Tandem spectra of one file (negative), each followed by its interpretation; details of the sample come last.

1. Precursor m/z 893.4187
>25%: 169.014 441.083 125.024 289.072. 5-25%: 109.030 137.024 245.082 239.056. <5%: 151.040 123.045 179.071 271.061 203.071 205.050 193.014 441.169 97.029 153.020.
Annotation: Small ions: 125.024 C6H5O3-, 109.030 C6H5O2-. Energy setting: 27.5.

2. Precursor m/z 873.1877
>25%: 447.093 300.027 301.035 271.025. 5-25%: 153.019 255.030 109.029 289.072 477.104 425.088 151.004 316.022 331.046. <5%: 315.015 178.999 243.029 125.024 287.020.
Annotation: Tentative composition C43H37O20-. Estimated probability 0.60. Energy setting: 27.5.
Peaks:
- 109.029: C6H5O2-
- 153.019: C7H5O4-
- 243.029: C13H7O5-
- 289.072: C15H13O6-
- 300.027: C15H8O7-•
- 301.035: C15H9O7-
- 331.046: C16H11O8-
- 425.088: C22H17O9-
- 447.093: C21H19O11-
- 477.104: C22H21O12-

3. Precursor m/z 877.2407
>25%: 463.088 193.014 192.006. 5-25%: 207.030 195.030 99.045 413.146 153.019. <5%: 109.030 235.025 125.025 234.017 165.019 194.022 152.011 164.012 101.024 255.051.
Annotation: Tentative composition C40H45O22-. Estimated probability 0.63. Energy setting: 27.5.
Peaks:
- 99.045: C5H7O2-
- 109.030: C6H5O2-
- 125.025: C6H5O3-
- 153.019: C7H5O4-
- 193.014: C9H5O5-
- 195.030: C9H7O5-
- 207.030: C10H7O5-
- 235.025: C11H7O6-
- 413.146: C19H25O10-
- 463.088: C21H19O12-

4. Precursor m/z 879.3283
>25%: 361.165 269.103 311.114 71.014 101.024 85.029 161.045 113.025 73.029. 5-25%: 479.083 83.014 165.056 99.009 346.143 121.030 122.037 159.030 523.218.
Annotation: Tentative composition C42H55O20-. Estimated probability 0.79. Energy setting: 27.5.
Peaks:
- 71.014: C3H3O2-
- 73.029: C3H5O2-
- 83.014: C4H3O2-
- 85.029: C4H5O2-
- 99.009: C4H3O3-
- 101.024: C4H5O3-
- 113.025: C5H5O3-
- 121.030: C7H5O2-
- 159.030: C6H7O5-
- 161.045: C6H9O5-
- 165.056: C9H9O3-
- 269.103: C13H17O6-
- 311.114: C15H19O7-
- 361.165: C20H25O6-
- 479.083: C21H19O13-
- 523.218: C26H35O11-

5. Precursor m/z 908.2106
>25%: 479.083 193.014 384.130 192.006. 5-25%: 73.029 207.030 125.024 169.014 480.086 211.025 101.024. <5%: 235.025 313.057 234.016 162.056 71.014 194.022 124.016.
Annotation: Small ions: 125.024 C6H5O3-, 101.024 C4H5O3-, 73.029 C3H5O2-. Energy setting: 27.5.

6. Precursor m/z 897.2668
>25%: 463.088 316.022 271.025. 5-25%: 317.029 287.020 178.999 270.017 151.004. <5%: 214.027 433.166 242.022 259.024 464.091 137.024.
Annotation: Tentative composition C40H49O23-. Estimated probability 0.81. Energy setting: 27.5.
Peaks:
- 316.022: C15H8O8-•
- 317.029: C15H9O8-
- 463.088: C21H19O12-

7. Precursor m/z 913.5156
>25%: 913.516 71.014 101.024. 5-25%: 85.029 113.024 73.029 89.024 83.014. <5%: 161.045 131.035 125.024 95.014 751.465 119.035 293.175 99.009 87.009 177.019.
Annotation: Small ions: 131.035 C5H7O4-, 125.024 C6H5O3-, 119.035 C4H7O4-, 113.024 C5H5O3-, 101.024 C4H5O3-, 99.009 C4H3O3-, 95.014 C5H3O2-, 89.024 C3H5O3-, 87.009 C3H3O3-, 85.029 C4H5O2-, 83.014 C4H3O2-, 73.029 C3H5O2-, 71.014 C3H3O2-. Possible markers: 113.024 (hexuronic acid or hexose fragment), 89.024 (lactate). Energy setting: 27.5.

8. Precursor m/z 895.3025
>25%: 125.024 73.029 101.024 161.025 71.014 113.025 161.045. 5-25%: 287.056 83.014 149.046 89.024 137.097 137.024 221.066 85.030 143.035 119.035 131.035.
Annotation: Tentative composition C45H51O19-. Estimated probability 0.55. Energy setting: 27.5.
Peaks:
- 71.014: C3H3O2-
- 73.029: C3H5O2-
- 83.014: C4H3O2-
- 85.030: C4H5O2-
- 89.024: C3H5O3-
- 101.024: C4H5O3-
- 113.025: C5H5O3-
- 119.035: C4H7O4-
- 125.024: C6H5O3-
- 131.035: C5H7O4-
- 137.024: C7H5O3-
- 137.097: C9H13O-
- 143.035: C6H7O4-
- 149.046: C5H9O5-
- 161.025: C9H5O3-
- 161.045: C6H9O5-
- 221.066: C8H13O7-
- 287.056: C15H11O6-

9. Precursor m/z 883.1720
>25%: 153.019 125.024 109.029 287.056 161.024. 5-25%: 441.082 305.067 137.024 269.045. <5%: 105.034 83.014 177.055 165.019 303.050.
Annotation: Tentative composition C44H35O20-. Estimated probability 0.84. Energy setting: 27.5.
Peaks:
- 109.029: C6H5O2-
- 125.024: C6H5O3-
- 137.024: C7H5O3-
- 153.019: C7H5O4-
- 161.024: C9H5O3-
- 269.045: C15H9O5-
- 287.056: C15H11O6-
- 305.067: C15H13O7-
- 441.082: C22H17O10-

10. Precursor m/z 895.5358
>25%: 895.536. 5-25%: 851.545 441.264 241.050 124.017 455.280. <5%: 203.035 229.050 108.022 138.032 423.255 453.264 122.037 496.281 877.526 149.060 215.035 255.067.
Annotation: Mass differences fit H2O to 877.526, CO2 to 851.545. Energy setting: 27.5.

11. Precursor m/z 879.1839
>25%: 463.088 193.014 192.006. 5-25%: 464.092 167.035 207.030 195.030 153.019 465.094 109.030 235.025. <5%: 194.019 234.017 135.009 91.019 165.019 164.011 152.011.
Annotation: Tentative composition C38H39O24-. Estimated probability 0.84. Energy setting: 27.5.
Peaks:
- 109.030: C6H5O2-
- 153.019: C7H5O4-
- 167.035: C8H7O4-
- 193.014: C9H5O5-
- 195.030: C9H7O5-
- 207.030: C10H7O5-
- 235.025: C11H7O6-
- 463.088: C21H19O12-

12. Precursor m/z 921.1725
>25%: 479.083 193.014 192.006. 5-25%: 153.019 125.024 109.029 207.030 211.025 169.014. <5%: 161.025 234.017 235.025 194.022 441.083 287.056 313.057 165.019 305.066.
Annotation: Small ions: 125.024 C6H5O3-, 109.029 C6H5O2-. Energy setting: 27.5.

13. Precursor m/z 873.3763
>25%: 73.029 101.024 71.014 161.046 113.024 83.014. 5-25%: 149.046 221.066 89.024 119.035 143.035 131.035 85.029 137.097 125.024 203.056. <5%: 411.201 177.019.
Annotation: Tentative composition C41H61O20-. Estimated probability 0.78. Energy setting: 27.5.
Peaks:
- 71.014: C3H3O2-
- 73.029: C3H5O2-
- 83.014: C4H3O2-
- 85.029: C4H5O2-
- 89.024: C3H5O3-
- 101.024: C4H5O3-
- 113.024: C5H5O3-
- 119.035: C4H7O4-
- 125.024: C6H5O3-
- 131.035: C5H7O4-
- 137.097: C9H13O-
- 143.035: C6H7O4-
- 149.046: C5H9O5-
- 161.046: C6H9O5-
- 177.019: C9H5O4-
- 203.056: C8H11O6-
- 221.066: C8H13O7-
- 411.201: C21H31O8-

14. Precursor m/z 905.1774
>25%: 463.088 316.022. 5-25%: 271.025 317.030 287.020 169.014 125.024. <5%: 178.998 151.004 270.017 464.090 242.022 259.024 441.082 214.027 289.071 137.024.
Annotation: Tentative composition C43H37O22-. Estimated probability 0.64. Energy setting: 27.5.
Peaks:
- 125.024: C6H5O3-
- 169.014: C7H5O5-
- 316.022: C15H8O8-•
- 317.030: C15H9O8-
- 463.088: C21H19O12-

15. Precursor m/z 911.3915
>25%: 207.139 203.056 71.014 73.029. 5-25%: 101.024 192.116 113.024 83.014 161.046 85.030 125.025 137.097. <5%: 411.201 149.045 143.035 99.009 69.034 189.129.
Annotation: Tentative composition C44H63O20-. Estimated probability 0.81. Energy setting: 27.5.
Peaks:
- 71.014: C3H3O2-
- 73.029: C3H5O2-
- 83.014: C4H3O2-
- 85.030: C4H5O2-
- 101.024: C4H5O3-
- 113.024: C5H5O3-
- 125.025: C6H5O3-
- 137.097: C9H13O-
- 161.046: C6H9O5-
- 192.116: C12H16O2-•
- 203.056: C8H11O6-
- 207.139: C13H19O2-

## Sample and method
Source given for the study: Ardisia japonica
MS platform: Q Exactive
Data set: Reference metabolome of Ardisia japonica, several tissues, redundant spectra removed
